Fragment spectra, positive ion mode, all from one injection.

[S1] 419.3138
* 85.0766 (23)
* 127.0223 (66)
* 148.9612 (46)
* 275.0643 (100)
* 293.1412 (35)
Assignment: The ion is C26H43O4+. A better scan would help confirm this. Much of the strong signal is not assigned to this ion. Eluted at 944 s.

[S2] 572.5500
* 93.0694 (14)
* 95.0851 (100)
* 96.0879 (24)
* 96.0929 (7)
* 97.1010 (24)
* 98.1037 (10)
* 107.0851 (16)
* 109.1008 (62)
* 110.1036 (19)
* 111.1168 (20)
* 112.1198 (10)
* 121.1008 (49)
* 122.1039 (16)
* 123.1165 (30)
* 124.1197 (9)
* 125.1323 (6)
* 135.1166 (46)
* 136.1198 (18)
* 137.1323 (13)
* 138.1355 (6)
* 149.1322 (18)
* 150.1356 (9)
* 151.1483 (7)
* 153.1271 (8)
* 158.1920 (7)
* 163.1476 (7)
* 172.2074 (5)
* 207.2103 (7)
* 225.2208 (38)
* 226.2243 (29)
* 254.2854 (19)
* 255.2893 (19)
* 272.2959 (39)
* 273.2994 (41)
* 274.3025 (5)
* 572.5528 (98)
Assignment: Low-mass fragments fit 163.1476 C12H19+, 153.1271 C10H17O+, 151.1483 C11H19+, 149.1322 C11H17+, 137.1323 C10H17+, 135.1166 C10H15+, 125.1323 C9H17+, 123.1165 C9H15+, 121.1008 C9H13+, 111.1168 C8H15+, 109.1008 C8H13+, 107.0851 C8H11+, 97.1010 C7H13+, 95.0851 C7H11+, 93.0694 C7H9+. No confident formula. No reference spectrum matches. Eluted at 950 s.

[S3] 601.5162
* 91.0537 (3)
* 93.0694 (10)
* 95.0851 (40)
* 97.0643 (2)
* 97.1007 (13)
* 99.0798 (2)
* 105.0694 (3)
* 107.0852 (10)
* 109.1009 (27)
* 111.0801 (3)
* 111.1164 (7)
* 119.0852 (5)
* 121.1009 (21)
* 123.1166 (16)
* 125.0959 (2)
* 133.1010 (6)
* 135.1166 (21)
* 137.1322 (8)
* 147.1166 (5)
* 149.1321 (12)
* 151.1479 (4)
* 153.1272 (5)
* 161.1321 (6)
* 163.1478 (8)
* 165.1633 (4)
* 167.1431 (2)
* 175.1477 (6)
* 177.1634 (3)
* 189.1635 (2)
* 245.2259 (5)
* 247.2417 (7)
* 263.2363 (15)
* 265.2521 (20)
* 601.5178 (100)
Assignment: C39H69O4+; most likely C39H70O5 as [M+H-H2O]+. No structure assigned. (p = 0.84). Eluted at 908 s.
Peaks:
  601.5178: C39H69O4+ (precursor)
  265.2521: C18H33O+
  263.2363: C18H31O+
  247.2417: C18H31+
  245.2259: C18H29+
  189.1635: C14H21+
  177.1634: C13H21+
  175.1477: C13H19+
  167.1431: C11H19O+
  165.1633: C12H21+
  163.1478: C12H19+
  161.1321: C12H17+
  153.1272: C10H17O+
  151.1479: C11H19+
  149.1321: C11H17+
  147.1166: C11H15+
  137.1322: C10H17+
  135.1166: C10H15+
  133.1010: C10H13+
  125.0959: C8H13O+
  123.1166: C9H15+
  121.1009: C9H13+
  119.0852: C9H11+
  111.1164: C8H15+
  111.0801: C7H11O+
  109.1009: C8H13+
  107.0852: C8H11+
  105.0694: C8H9+
  99.0798: C6H11O+
  97.1007: C7H13+
  97.0643: C6H9O+
  95.0851: C7H11+
  93.0694: C7H9+
  91.0537: C7H7+

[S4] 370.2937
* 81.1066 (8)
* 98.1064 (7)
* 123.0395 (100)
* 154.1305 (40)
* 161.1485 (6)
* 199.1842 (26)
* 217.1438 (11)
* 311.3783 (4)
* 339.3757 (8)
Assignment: Tentative composition C21H40NO4+. Eluted at 904 s.

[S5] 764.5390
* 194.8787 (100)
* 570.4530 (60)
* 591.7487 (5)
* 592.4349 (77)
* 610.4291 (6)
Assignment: Tentative composition C40H79NO10P+. A better scan would help confirm this. (p = 0.74). Eluted at 948 s.
Peaks:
  592.4349: C31H63NO7P+

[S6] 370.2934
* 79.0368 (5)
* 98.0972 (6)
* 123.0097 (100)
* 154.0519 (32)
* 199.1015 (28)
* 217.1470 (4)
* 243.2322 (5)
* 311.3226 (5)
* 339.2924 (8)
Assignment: Tentative composition C21H40NO4+. Much of the strong signal is not assigned to this ion. Eluted at 944 s.

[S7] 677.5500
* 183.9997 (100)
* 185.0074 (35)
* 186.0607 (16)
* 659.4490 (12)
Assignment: Reads as inorganic or metal-containing ion. A better scan would help confirm this. (p = 0.62). Eluted at 952 s.

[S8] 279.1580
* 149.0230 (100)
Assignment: C16H23O4+; most likely C16H22O4 as [M+H]+. No structure assigned. Class: Benzene and substituted derivatives. (p = 0.90). Eluted at 917 s.
Structure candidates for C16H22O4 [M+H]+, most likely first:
  Dibutyl phthalate, CCCCOC(=O)c1ccccc1C(=O)OCCCC (29%)
  Diisobutyl phthalate, CC(C)COC(=O)c1ccccc1C(=O)OCC(C)C (7%)
  Octyl hydrogen phthalate, CCCCCCCCOC(=O)c1ccccc1C(=O)O (7%)
  none of these (57%)
Peaks:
  149.0230: C8H5O3+

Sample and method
MS platform: LTQ Velos ETD
Run type: pooled QC
Method: LC-MS/MS lipidomics, positive mode
Dataset: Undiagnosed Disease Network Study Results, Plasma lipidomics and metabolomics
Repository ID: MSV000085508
